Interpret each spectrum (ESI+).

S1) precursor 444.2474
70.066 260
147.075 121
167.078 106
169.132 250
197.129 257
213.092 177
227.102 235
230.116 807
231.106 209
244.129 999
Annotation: Ion C19H34N5O7+, likely [M+H]+ of C19H33N5O7; structure open. This scan alone may not settle the call. (p = 0.91). Observed at 1.9 min.
Peaks: 70.066 = C4H8N+ | 197.129 = C10H17N2O2+ | 213.092 = C14H13O2+ | 227.102 = C10H15N2O4+ | 230.116 = C14H16NO2+ | 231.106 = C8H15N4O4+ | 244.129 = C10H18N3O4+
Candidates for C19H33N5O7 [M+H]+, with the chance of each: CC(C)C(NC(=O)C(N)C(C)O)C(=O)N1CCCC1C(=O)NC(CCC(N)=O)C(=O)O (in silico) (0.07) | CCC(C)C(NC(=O)C(N)CO)C(=O)N1CCCC1C(=O)NC(CCC(N)=O)C(=O)O (in silico) (0.05) | none of these (0.88)

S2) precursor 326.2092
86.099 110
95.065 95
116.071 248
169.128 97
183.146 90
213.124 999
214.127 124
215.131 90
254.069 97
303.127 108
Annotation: Best ion formula, uncertain: C16H28N3O4+. (p = 0.58). Observed at 1.9 min.
Peaks: 116.071 = C5H10NO2+ | 213.124 = C10H17N2O3+
Candidates for C16H27N3O4 [M+H]+, with the chance of each: Ile-Pro-Pro, CCC(C)C(N)C(=O)N1CCCC1C(=O)N1CCCC1C(=O)O (0.38) | Leu-Pro-Pro, CC(C)CC(N)C(=O)N1CCCC1C(=O)N1CCCC1C(=O)O (0.13) | none of these (0.49)

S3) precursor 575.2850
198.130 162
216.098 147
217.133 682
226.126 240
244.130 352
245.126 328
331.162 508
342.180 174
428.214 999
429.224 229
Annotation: Tentatively NC(=O)CCC(NC(=O)C1CCCN1C(=O)C1CCCN1C(=O)C(N)Cc1ccccc1)C(=O)NC(CO)C(=O)O or a related isomer (C27H38N6O8, [M+H]+). This scan alone may not settle the call. (p = 0.58). Observed at 1.9 min.
Peaks: 198.130 = C14H16N+ | 216.098 = C8H14N3O4+ | 217.133 = C13H17N2O+ | 244.130 = C10H18N3O4+ | 429.224 = C21H29N6O4+
Candidates for C27H38N6O8 [M+H]+, with the chance of each: NC(=O)CCC(NC(=O)C1CCCN1C(=O)C1CCCN1C(=O)C(N)Cc1ccccc1)C(=O)NC(CO)C(=O)O (0.58) | none of these (0.42)

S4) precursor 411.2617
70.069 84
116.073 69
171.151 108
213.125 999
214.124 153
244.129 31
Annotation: Likely CC(C)C(N)C(=O)NC(C(=O)N1CCCC1C(=O)N1CCCC1C(=O)O)C(C)C or a close isomer (C20H34N4O5, [M+H]+). Likely class: Polypeptides. (p = 0.74). Observed at 1.9 min.
Peaks: 171.151 = C9H19N2O+ | 214.124 = C14H16NO+
Candidates for C20H34N4O5 [M+H]+, with the chance of each: CC(C)C(N)C(=O)NC(C(=O)N1CCCC1C(=O)N1CCCC1C(=O)O)C(C)C (0.74) | none of these (0.26)

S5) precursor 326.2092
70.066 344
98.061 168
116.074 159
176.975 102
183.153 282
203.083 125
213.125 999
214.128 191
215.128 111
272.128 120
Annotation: Best ion formula, uncertain: C16H28N3O4+. (p = 0.58). Observed at 1.9 min.
Peaks: 70.066 = C4H8N+ | 98.061 = C5H8NO+
Candidates for C16H27N3O4 [M+H]+, with the chance of each: Ile-Pro-Pro, CCC(C)C(N)C(=O)N1CCCC1C(=O)N1CCCC1C(=O)O (0.31) | Leu-Pro-Pro, CC(C)CC(N)C(=O)N1CCCC1C(=O)N1CCCC1C(=O)O (0.17) | Pro-Ile-Pro, CCC(C)C(NC(=O)C1CCCN1)C(=O)N1CCCC1C(=O)O (0.04) | none of these (0.48)

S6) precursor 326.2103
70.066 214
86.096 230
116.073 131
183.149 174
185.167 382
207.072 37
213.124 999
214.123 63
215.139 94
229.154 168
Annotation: Tentatively Ile-Pro-Pro, CCC(C)C(N)C(=O)N1CCCC1C(=O)N1CCCC1C(=O)O or a related isomer (C16H27N3O4, [M+H]+). Likely class: Polypeptides. (p = 0.51). Observed at 2.0 min.
Peaks: 70.066 = C4H8N+ | 86.096 = C5H12N+ | 183.149 = C10H19N2O+ | 185.167 = C10H21N2O+ | 213.124 = C10H17N2O3+ | 214.123 = C14H16NO+ | 215.139 = C10H19N2O3+ | 229.154 = C11H21N2O3+ (loss of C5H7NO)
Candidates for C16H27N3O4 [M+H]+, with the chance of each: Ile-Pro-Pro, CCC(C)C(N)C(=O)N1CCCC1C(=O)N1CCCC1C(=O)O (0.32) | Leu-Pro-Pro, CC(C)CC(N)C(=O)N1CCCC1C(=O)N1CCCC1C(=O)O (0.26) | none of these (0.42)

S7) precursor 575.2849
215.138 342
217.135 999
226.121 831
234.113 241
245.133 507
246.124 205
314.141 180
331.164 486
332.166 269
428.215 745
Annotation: Tentatively NC(=O)CCC(NC(=O)C1CCCN1C(=O)C1CCCN1C(=O)C(N)Cc1ccccc1)C(=O)NC(CO)C(=O)O or a related isomer (C27H38N6O8, [M+H]+). Likely class: Polypeptides. This scan alone may not settle the call. (p = 0.69). Observed at 2.0 min.
Peaks: 215.138 = C10H19N2O3+ | 217.135 = C13H17N2O+ | 234.113 = C13H16NO3+ | 246.124 = C13H16N3O2+ | 332.166 = C22H22NO2+
Candidates for C27H38N6O8 [M+H]+, with the chance of each: NC(=O)CCC(NC(=O)C1CCCN1C(=O)C1CCCN1C(=O)C(N)Cc1ccccc1)C(=O)NC(CO)C(=O)O (0.69) | none of these (0.31)

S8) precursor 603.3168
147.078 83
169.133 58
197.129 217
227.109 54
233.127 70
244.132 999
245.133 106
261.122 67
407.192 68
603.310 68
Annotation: Likely CC(C)C(N)C(=O)N1CCCC1C(=O)NC(Cc1ccc(O)cc1)C(=O)N1CCCC1C(=O)NC(CCC(N)=O)C(=O)O or a close isomer (C29H42N6O8, [M+H]+). Likely class: Polypeptides. (p = 0.77). Observed at 2.1 min.
Peaks: 169.133 = C9H17N2O+ | 197.129 = C10H17N2O2+ | 233.127 = C13H17N2O2+ | 603.310 = precursor
Candidates for C29H42N6O8 [M+H]+, with the chance of each: CC(C)C(N)C(=O)N1CCCC1C(=O)NC(Cc1ccc(O)cc1)C(=O)N1CCCC1C(=O)NC(CCC(N)=O)C(=O)O (0.77) | none of these (0.23)

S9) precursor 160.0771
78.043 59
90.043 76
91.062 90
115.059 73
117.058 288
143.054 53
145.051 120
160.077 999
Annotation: Ion C10H10NO+, likely [M+H]+ of C10H9NO; structure open. (p = 0.88). Observed at 2.1 min.
Candidates for C10H9NO [M+H]+, with the chance of each: 6-methoxyquinoline, COc1ccc2ncccc2c1 (0.49) | 1-methyl-2-quinolinone, Cn1c(=O)ccc2ccccc21 (0.06) | 3-methyl-4-methylidene-1H-indol-2-one, C=c1cccc2c1=C(C)C(=O)N2 (0.04) | none of these (0.41)

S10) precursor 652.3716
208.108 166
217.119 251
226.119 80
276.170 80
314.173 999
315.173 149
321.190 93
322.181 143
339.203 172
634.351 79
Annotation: Ion C30H50N7O9+, likely [M+H]+ of C30H49N7O9; structure open. Likely class: Polypeptides. (p = 0.90). Observed at 2.1 min.
Peaks: 208.108 = C10H14N3O2+ | 226.119 = C10H16N3O3+ | 276.170 = C15H22N3O2+ | 634.351 = C30H48N7O8+ (loss of H2O)
Candidates for C30H49N7O9 [M+H]+, with the chance of each: CC(C)CC(NC(=O)C1CCCN1C(=O)C(N)CCC(N)=O)C(=O)N1CCCC1C(=O)N1CCCC1C(=O)NC(C(=O)O)C(C)O (in silico) (0.13) | none of these (0.87)

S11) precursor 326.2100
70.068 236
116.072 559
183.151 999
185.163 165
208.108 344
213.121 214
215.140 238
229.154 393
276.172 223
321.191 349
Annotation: Ion C16H28N3O4+, likely [M+H]+ of C16H27N3O4; structure open. This scan alone may not settle the call. (p = 0.76). Observed at 2.1 min.
Peaks: 116.072 = C5H10NO2+ | 183.151 = C10H19N2O+ | 185.163 = C10H21N2O+ | 208.108 = C10H14N3O2+ | 215.140 = C10H19N2O3+ | 229.154 = C11H21N2O3+ (loss of C5H7NO) | 276.172 = C15H22N3O2+ (loss of CH6O2)
Candidates for C16H27N3O4 [M+H]+, with the chance of each: Ile-Pro-Pro, CCC(C)C(N)C(=O)N1CCCC1C(=O)N1CCCC1C(=O)O (0.24) | Leu-Pro-Pro, CC(C)CC(N)C(=O)N1CCCC1C(=O)N1CCCC1C(=O)O (0.22) | none of these (0.54)

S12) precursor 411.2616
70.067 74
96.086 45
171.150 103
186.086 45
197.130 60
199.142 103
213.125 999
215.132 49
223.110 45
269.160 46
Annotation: Tentatively CC(C)C(N)C(=O)NC(C(=O)N1CCCC1C(=O)N1CCCC1C(=O)O)C(C)C or a related isomer (C20H34N4O5, [M+H]+). (p = 0.57). Observed at 2.1 min.
Peaks: 70.067 = C4H8N+ | 171.150 = C9H19N2O+ | 186.086 = C7H12N3O3+ | 197.130 = C10H17N2O2+ | 269.160 = C12H21N4O3+
Candidates for C20H34N4O5 [M+H]+, with the chance of each: CC(C)C(N)C(=O)NC(C(=O)N1CCCC1C(=O)N1CCCC1C(=O)O)C(C)C (0.57) | none of these (0.43)

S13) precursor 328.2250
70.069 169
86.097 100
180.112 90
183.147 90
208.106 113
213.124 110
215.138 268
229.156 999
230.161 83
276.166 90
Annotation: Best ion formula, uncertain: C16H30N3O4+. (p = 0.58). Observed at 2.1 min.
Peaks: 86.097 = C5H12N+ | 180.112 = C9H14N3O+ | 183.147 = C10H19N2O+ | 213.124 = C10H17N2O3+ | 215.138 = C10H19N2O3+ | 229.156 = C11H21N2O3+ (loss of C5H9NO)
Candidates for C16H29N3O4 [M+H]+, with the chance of each: CCC(C)C(NC(=O)C1CCCN1C(=O)C(N)C(C)C)C(=O)O (0.15) | Diprotin B, CC(C)CC(NC(=O)C1CCCN1C(=O)C(N)C(C)C)C(=O)O (0.14) | Ile-Pro-Val, CCC(C)C(N)C(=O)N1CCCC1C(=O)NC(C(=O)O)C(C)C (0.10) | none of these (0.61)

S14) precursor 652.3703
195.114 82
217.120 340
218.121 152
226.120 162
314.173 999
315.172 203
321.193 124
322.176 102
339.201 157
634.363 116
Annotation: Ion C30H50N7O9+, likely [M+H]+ of C30H49N7O9; structure open. Likely class: Polypeptides. (p = 0.87). Observed at 2.1 min.
Peaks: 226.120 = C10H16N3O3+ | 634.363 = C30H48N7O8+ (loss of H2O)
Candidates for C30H49N7O9 [M+H]+, with the chance of each: CC(C)CC(NC(=O)C1CCCN1C(=O)C(N)CCC(N)=O)C(=O)N1CCCC1C(=O)N1CCCC1C(=O)NC(C(=O)O)C(C)O (in silico) (0.13) | none of these (0.87)

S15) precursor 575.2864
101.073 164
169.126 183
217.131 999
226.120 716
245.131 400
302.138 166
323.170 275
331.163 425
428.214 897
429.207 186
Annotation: Tentatively NC(=O)CCC(NC(=O)C1CCCN1C(=O)C1CCCN1C(=O)C(N)Cc1ccccc1)C(=O)NC(CO)C(=O)O or a related isomer (C27H38N6O8, [M+H]+). Likely class: Polypeptides. This scan alone may not settle the call. (p = 0.66). Observed at 2.1 min.
Peaks: 101.073 = C4H9N2O+ | 226.120 = C10H16N3O3+
Candidates for C27H38N6O8 [M+H]+, with the chance of each: NC(=O)CCC(NC(=O)C1CCCN1C(=O)C1CCCN1C(=O)C(N)Cc1ccccc1)C(=O)NC(CO)C(=O)O (0.66) | none of these (0.34)

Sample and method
Species: Pseudomonas aeruginosa
Instrument: microTOF LC
Genotype: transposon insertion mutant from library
Extract: ethyl acetate/methanol
Strain: PA14
Data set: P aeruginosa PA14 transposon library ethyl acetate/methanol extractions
Keywords: proteomics
Accession: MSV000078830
